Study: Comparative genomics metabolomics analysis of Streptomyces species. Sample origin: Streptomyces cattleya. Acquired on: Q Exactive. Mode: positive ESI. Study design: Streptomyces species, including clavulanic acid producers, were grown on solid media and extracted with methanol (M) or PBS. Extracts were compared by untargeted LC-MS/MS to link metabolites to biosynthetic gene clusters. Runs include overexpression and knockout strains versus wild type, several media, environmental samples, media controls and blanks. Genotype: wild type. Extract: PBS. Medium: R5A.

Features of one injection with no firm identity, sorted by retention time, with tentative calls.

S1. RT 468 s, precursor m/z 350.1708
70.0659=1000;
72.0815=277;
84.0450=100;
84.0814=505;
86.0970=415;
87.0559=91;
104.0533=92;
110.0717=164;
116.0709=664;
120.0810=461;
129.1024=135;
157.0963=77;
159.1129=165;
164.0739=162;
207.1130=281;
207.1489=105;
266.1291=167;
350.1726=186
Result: Likely Ser-Phe-Pro, NC(CO)C(=O)NC(Cc1ccccc1)C(=O)N1CCCC1C(=O)O or a close isomer (C17H23N3O5, [M+H]+). Likely class: Carboxylic acids and derivatives. (p = 0.70).
Structure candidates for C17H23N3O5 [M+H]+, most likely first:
- Ser-Phe-Pro, NC(CO)C(=O)NC(Cc1ccccc1)C(=O)N1CCCC1C(=O)O 0.70
- other 0.30

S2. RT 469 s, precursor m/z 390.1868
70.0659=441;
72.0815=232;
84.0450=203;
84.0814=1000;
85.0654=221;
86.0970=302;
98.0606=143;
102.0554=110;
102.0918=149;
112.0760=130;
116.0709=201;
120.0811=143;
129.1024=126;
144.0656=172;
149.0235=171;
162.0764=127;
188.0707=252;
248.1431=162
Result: Fragments with one fitting formula: 144.0656 C6H10NO3+, 116.0709 C5H10NO2+, 102.0918 C5H12NO+, 86.0970 C5H12N+, 85.0654 C5H9O+, 84.0814 C5H10N+, 84.0450 C4H6NO+, 72.0815 C4H10N+.

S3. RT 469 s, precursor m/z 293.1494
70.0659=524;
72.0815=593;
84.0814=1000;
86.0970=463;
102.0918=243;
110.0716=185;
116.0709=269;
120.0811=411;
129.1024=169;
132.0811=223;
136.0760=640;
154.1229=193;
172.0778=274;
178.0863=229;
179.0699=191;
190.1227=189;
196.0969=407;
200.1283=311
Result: Likely formula C15H20N2O4 ([M+H]+, ion C15H21N2O4+). Likely class: Carboxylic acids and derivatives. This scan alone may not settle the call. (p = 0.74)

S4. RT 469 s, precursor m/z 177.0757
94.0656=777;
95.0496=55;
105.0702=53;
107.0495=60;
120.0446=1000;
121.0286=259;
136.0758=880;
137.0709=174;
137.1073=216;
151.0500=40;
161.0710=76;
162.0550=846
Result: Tentative composition C7H13O5+. Much of the strong signal is not assigned to this ion.

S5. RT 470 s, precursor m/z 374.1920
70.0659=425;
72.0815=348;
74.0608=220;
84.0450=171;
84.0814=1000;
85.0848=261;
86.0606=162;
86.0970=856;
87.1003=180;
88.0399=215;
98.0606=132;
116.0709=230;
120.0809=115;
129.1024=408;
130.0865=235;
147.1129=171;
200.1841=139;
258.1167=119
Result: Fragments with one fitting formula: 130.0865 C6H12NO2+, 129.1024 C6H13N2O+, 116.0709 C5H10NO2+, 88.0399 C3H6NO2+, 86.0970 C5H12N+, 84.0814 C5H10N+, 74.0608 C3H8NO+, 72.0815 C4H10N+.

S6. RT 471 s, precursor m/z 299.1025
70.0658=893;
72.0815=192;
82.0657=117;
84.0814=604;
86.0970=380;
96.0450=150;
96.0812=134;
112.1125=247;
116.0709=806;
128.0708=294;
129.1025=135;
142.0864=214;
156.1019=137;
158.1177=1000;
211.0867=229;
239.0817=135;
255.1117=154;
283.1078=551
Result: Tentative composition C16H15N2O4+. Another ion of the same compound would help confirm this.

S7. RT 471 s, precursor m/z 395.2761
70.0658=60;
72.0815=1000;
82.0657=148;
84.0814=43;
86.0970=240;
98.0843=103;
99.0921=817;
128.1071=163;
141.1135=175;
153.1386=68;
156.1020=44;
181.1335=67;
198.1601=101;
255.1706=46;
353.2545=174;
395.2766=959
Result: Tentative formulas, best first: C19H35N6O3+ 0.15. Fragments with one fitting formula: 153.1386 C9H17N2+, 141.1135 C6H13N4+, 128.1071 C7H14NO+, 99.0921 C5H11N2+, 86.0970 C5H12N+, 82.0657 C5H8N+, 72.0815 C4H10N+, 70.0658 C4H8N+.

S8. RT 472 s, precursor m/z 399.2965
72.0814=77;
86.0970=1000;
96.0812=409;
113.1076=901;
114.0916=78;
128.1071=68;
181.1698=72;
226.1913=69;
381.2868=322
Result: Tentatively CC(=O)NC(CC(C)C)C(=O)NC(CC(C)C)C(=O)NC(C=O)CCCCN or a related isomer (C20H38N4O4, [M+H]+). Likely class: Carboxylic acids and derivatives. (p = 0.51).
Structure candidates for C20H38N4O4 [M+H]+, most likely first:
- CC(=O)NC(CC(C)C)C(=O)NC(CC(C)C)C(=O)NC(C=O)CCCCN 0.36
- CCC(C)C(NC(=O)C(CC(C)C)NC(C)=O)C(=O)NC(C=O)CCCCN 0.04
- other 0.60

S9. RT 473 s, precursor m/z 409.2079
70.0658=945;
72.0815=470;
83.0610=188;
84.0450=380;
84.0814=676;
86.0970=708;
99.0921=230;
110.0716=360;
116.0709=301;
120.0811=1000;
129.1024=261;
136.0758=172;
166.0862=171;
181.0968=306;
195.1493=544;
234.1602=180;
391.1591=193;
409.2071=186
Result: Likely formula C19H28N4O6 ([M+H]+, ion C19H29N4O6+). This scan alone may not settle the call. (p = 0.85)

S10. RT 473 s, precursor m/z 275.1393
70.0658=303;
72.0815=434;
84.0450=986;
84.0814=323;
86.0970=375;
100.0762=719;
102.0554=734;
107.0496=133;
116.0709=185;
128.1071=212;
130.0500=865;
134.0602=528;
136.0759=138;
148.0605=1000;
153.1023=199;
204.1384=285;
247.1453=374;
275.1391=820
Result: Neutral losses: CO to 247.1453. Fragments with one fitting formula: 130.0500 C5H8NO3+, 102.0554 C4H8NO2+, 100.0762 C5H10NO+, 86.0970 C5H12N+, 84.0814 C5H10N+, 84.0450 C4H6NO+, 72.0815 C4H10N+, 70.0658 C4H8N+.

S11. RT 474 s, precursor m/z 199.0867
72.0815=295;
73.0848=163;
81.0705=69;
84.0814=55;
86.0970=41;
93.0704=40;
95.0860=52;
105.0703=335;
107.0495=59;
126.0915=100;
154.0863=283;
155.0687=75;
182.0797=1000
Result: Composition C12H11N2O+; not identified further. This scan alone may not settle the call. Much of the strong signal is not assigned to this ion.

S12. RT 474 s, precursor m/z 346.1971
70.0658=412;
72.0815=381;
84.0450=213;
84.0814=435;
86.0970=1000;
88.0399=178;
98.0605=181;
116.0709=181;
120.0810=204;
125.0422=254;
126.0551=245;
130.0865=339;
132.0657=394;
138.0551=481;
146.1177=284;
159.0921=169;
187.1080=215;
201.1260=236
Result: Tentative composition C15H28N3O6+. (p = 0.60).
Structure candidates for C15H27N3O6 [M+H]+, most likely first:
- Leu-Asp-Val, CC(C)CC(N)C(=O)NC(CC(=O)O)C(=O)NC(C(=O)O)C(C)C 0.05
- Val-Asp-Ile, CCC(C)C(NC(=O)C(CC(=O)O)NC(=O)C(N)C(C)C)C(=O)O 0.04
- Ile-Asp-Val, CCC(C)C(N)C(=O)NC(CC(=O)O)C(=O)NC(C(=O)O)C(C)C 0.03
- other 0.88

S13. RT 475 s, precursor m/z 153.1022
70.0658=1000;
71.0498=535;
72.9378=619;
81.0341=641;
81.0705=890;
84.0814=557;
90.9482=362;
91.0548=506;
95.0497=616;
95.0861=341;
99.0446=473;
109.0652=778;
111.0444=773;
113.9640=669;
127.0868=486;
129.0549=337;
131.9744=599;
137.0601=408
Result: Tentative composition C8H13N2O+. (p = 0.85)

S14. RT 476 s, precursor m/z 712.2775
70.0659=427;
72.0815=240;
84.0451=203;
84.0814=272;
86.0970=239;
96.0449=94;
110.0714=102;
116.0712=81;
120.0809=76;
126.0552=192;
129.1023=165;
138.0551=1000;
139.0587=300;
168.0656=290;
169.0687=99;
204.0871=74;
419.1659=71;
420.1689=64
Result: Tentative composition C28H46N3O18+. (p = 0.77)

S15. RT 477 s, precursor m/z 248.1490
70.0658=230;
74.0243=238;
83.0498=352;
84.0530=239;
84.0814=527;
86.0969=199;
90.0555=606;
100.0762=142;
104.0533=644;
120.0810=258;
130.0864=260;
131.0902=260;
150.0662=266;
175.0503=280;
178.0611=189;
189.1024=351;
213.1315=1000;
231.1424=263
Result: Neutral losses: C6H10O5 to 86.0969. Fragments with one fitting formula: 130.0864 C6H12NO2+, 120.0810 C8H10N+, 90.0555 C3H8NO2+, 86.0969 C5H12N+, 84.0814 C5H10N+, 83.0498 C5H7O+, 74.0243 C2H4NO2+, 70.0658 C4H8N+.

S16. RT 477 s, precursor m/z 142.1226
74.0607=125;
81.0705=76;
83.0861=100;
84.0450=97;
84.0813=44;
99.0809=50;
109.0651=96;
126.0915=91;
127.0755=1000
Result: Likely formula C8H15NO ([M+H]+, ion C8H16NO+). Much of the strong signal is not assigned to this ion.

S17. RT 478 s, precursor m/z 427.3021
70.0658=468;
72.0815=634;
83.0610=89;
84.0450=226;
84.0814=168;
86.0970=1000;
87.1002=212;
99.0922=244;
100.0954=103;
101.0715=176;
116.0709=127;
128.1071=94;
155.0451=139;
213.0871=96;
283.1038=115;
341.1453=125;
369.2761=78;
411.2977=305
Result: Likely formula C20H38N6O4 ([M+H]+, ion C20H39N6O4+). Likely class: Carboxylic acids and derivatives. (p = 0.84).
Structure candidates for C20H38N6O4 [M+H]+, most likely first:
- leupeptin, CC(=O)NC(CC(C)C)C(=O)NC(CC(C)C)C(=O)NC(C=O)CCCNC(=N)N 0.13
- other 0.87

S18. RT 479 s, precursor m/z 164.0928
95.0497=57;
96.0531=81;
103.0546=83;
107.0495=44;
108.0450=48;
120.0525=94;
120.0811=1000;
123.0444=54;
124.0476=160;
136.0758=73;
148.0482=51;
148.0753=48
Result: Fragments with one fitting formula: 136.0758 C8H10NO+, 120.0811 C8H10N+, 103.0546 C8H7+.

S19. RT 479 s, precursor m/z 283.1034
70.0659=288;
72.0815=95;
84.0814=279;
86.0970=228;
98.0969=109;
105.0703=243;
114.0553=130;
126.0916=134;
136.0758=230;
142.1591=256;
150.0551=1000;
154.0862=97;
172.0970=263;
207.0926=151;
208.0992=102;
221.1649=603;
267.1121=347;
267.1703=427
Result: Composition C11H15N4O5+; not identified further. Likely class: Carboxylic acids and derivatives. This scan alone may not settle the call. (p = 0.97)

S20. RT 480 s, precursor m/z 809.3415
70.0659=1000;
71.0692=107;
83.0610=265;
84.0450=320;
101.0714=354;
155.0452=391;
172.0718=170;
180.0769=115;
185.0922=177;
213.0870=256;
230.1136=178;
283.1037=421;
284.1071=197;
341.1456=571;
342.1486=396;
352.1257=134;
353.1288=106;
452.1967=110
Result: Fragments with one fitting formula: 172.0718 C6H10N3O3+, 155.0452 C6H7N2O3+, 101.0714 C4H9N2O+, 84.0450 C4H6NO+, 83.0610 C4H7N2+.

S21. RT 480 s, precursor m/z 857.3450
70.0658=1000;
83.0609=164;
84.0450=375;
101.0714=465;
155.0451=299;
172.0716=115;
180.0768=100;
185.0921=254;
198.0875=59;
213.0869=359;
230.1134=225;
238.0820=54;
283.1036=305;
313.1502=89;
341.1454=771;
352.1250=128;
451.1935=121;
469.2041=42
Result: Fragments with one fitting formula: 172.0716 C6H10N3O3+, 155.0451 C6H7N2O3+, 101.0714 C4H9N2O+, 84.0450 C4H6NO+, 83.0609 C4H7N2+, 70.0658 C4H8N+.

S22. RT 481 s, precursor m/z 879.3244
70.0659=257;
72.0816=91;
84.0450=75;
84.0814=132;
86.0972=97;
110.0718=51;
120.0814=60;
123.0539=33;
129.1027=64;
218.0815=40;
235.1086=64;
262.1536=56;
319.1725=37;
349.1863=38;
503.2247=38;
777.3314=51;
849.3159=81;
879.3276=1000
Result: Neutral losses: CH2O to 849.3159. Fragments with one fitting formula: 129.1027 C6H13N2O+, 120.0814 C8H10N+, 110.0718 C5H8N3+, 86.0972 C5H12N+, 84.0814 C5H10N+, 84.0450 C4H6NO+.

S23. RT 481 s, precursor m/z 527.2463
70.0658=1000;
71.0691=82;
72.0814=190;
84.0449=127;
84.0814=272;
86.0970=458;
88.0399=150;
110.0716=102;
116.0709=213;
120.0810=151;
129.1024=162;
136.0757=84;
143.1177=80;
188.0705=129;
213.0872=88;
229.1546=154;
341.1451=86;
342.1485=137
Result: Fragments with one fitting formula: 129.1024 C6H13N2O+, 120.0810 C8H10N+, 116.0709 C5H10NO2+, 88.0399 C3H6NO2+, 86.0970 C5H12N+, 84.0814 C5H10N+, 72.0814 C4H10N+, 70.0658 C4H8N+.

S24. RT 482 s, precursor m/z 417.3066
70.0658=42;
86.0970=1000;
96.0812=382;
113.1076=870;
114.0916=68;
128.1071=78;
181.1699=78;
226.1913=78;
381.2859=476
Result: Tentative formulas, best first: C20H41N4O5+ 0.65. If right, neutral C20H40N4O5, [M+H]+. Neutral losses: 2 H2O to 381.2859. Fragments with one fitting formula: 128.1071 C7H14NO+, 114.0916 C6H12NO+, 113.1076 C6H13N2+, 96.0812 C6H10N+, 86.0970 C5H12N+.

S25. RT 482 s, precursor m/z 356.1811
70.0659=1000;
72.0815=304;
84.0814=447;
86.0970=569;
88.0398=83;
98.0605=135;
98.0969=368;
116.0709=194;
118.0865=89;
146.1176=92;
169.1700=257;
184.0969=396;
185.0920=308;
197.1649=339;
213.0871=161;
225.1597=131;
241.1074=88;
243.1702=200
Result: Fragments with one fitting formula: 169.1700 C10H21N2+, 146.1176 C7H16NO2+, 116.0709 C5H10NO2+, 98.0969 C6H12N+, 98.0605 C5H8NO+, 86.0970 C5H12N+, 84.0814 C5H10N+, 72.0815 C4H10N+.
